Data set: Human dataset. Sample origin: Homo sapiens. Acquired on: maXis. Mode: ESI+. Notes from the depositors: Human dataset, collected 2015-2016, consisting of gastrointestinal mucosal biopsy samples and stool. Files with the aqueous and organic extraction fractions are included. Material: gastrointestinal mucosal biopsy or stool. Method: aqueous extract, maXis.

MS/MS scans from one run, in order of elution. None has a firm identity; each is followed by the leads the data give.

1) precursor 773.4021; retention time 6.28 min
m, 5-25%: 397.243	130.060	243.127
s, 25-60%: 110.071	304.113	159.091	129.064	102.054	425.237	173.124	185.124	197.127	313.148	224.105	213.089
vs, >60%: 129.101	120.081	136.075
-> Small ions: 102.054 C4H8NO2+.

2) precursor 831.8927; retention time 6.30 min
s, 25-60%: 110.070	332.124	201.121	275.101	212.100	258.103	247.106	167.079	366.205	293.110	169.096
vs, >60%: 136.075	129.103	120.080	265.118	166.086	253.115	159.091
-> Unknown.

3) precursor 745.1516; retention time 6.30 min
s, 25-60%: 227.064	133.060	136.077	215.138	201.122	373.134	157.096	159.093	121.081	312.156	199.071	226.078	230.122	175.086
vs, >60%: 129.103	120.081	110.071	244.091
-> No confident match or formula.
